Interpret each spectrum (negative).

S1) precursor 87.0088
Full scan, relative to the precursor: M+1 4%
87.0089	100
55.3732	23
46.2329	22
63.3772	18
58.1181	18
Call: Composition C3H3O3-; not identified further. This scan alone may not settle the call. Observed at 4.5 min. CE 77.

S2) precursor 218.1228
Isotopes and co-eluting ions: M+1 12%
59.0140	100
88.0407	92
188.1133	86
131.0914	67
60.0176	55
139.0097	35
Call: Composition C9H17N2O4-; not identified further. The selected precursor is its M+1 isotope peak. Observed at 5.9 min. CE 77.

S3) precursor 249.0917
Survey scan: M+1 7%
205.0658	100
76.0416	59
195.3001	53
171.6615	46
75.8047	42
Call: Composition C9H17N2O4S-; not identified further. This scan alone may not settle the call. Observed at 6.0 min. CE 77.

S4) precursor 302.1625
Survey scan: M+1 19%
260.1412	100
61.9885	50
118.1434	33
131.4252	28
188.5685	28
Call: Best ion formula, uncertain: C15H20N5O2-. Some main peaks are unassigned, so the spectrum may be mixed. Observed at 6.0 min. CE 77.

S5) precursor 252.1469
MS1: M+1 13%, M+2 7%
210.1251	100	C10H16N3O2- (loss of CH2N2)
56.7014	17
169.9470	17
121.8946	15
Call: Best ion formula, uncertain: C11H18N5O2-. (p = 0.71). Observed at 6.5 min. CE 77.
Candidates for C11H19N5O2 [M-H]-, with the chance of each: Verpacamide A, NC(N)=NCCCC1NC(=O)C2CCCN2C1=O (0.37) | not listed (0.63)

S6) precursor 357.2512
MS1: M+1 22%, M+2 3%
130.0876	100	C6H12NO2-
357.2518	38	precursor
185.1667	34	C10H21N2O-
313.2613	28	C16H33N4O2- (loss of CO2)
226.1566	19	C11H20N3O2-
80.9396	14
62.9380	11
Call: Best ion formula, uncertain: C17H33N4O4-. (p = 0.85). Observed at 7.0 min. CE 77.
Candidates for C17H34N4O4 [M-H]-, with the chance of each: Lys-Val-Leu, CC(C)CC(NC(=O)C(NC(=O)C(N)CCCCN)C(C)C)C(=O)O (0.14) | Lys-Val-Ile, CCC(C)C(NC(=O)C(NC(=O)C(N)CCCCN)C(C)C)C(=O)O (0.08) | Val-Lys-Leu, CC(C)CC(NC(=O)C(CCCCN)NC(=O)C(N)C(C)C)C(=O)O (0.07) | not listed (0.71)

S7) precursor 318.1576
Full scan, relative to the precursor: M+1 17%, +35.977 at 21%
170.0938	100	C7H12N3O2-
212.1160	33	C8H14N5O2-
195.0886	19	C8H11N4O2-
161.6956	10
58.2134	10
154.3191	9
Call: Likely N=C(N)NCCCC1NC(=O)C(Cc2ccc(O)cc2)NC1=O or a close isomer (C15H21N5O3, [M-H]-). Class: Carboxylic acids and derivatives. (p = 0.77). Observed at 7.1 min. CE 77.
Candidates for C15H21N5O3 [M-H]-, with the chance of each: N=C(N)NCCCC1NC(=O)C(Cc2ccc(O)cc2)NC1=O (0.77) | not listed (0.23)

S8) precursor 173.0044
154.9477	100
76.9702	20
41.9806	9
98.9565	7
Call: Reads as inorganic or metal-containing ion. (p = 0.65) The spectrum may be mixed. Observed at 7.3 min. CE 77.

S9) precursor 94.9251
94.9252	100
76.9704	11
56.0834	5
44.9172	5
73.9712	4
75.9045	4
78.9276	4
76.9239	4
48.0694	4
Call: Reads as inorganic or metal-containing ion. (p = 0.65). Observed at 7.4 min. CE 77.

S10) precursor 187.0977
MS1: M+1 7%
125.0974	100	C8H13O- (loss of CH2O3)
187.0977	31	precursor
57.0345	10	C3H5O-
97.0661	9	C6H9O- (loss of C3H6O3)
179.9332	9
77.9198	8
138.9609	8
95.1174	7
Call: [M-H]- of C9H16O4, probably Azelaic acid, O=C(O)CCCCCCCC(=O)O. Class: Fatty Acyls. (p = 0.88). Observed at 7.8 min. CE 77.
Candidates for C9H16O4 [M-H]-, with the chance of each: Azelaic acid, O=C(O)CCCCCCCC(=O)O (0.88) | not listed (0.12)

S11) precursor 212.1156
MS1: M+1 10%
170.0934	100	C7H12N3O2- (loss of CH2N2)
83.0256	13	C3H3N2O-
66.3708	10
106.2129	7
Call: C8H14N5O2-; most likely C8H15N5O2 as [M-H]-. No structure assigned. (p = 0.88). Observed at 8.2 min. CE 77.

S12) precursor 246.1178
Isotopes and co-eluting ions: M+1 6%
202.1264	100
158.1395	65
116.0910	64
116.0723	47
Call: Composition C10H17N2O5-; not identified further. The selected precursor is its M+1 isotope peak. Observed at 11.3 min. CE 77.

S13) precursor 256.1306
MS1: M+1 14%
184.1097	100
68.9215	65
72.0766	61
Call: Best ion formula, uncertain: C11H18N3O4-. Observed at 11.3 min. CE 77.

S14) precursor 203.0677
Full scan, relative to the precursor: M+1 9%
59.0141	100	C2H3O2-
74.0249	60	C2H4NO2-
69.1061	38
128.0361	37	C5H6NO3- (loss of C2H5NO2)
46.3765	35
72.6070	34
45.5360	32
Call: Composition C7H11N2O5-; not identified further. (p = 0.98). Observed at 13.1 min. CE 77.

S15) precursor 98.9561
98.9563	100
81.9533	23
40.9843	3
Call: Reads as inorganic or metal-containing ion. (p = 0.80). Observed at 13.5 min. CE 77.

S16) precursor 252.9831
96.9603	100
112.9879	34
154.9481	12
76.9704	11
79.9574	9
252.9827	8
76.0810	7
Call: Reads as inorganic or metal-containing ion. (p = 0.65) The spectrum may be mixed. Observed at 13.5 min. CE 77.

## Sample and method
Sample origin: Escherichia coli
Acquired on: Thermo Orbitrap Exploris 240
Preparation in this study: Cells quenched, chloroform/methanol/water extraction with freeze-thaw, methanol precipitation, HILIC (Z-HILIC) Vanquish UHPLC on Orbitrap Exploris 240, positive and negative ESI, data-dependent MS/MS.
Time: 4 h
Strain: clinical isolate
Material: bacterial cell pellet
Dose: 4x MIC
Dataset: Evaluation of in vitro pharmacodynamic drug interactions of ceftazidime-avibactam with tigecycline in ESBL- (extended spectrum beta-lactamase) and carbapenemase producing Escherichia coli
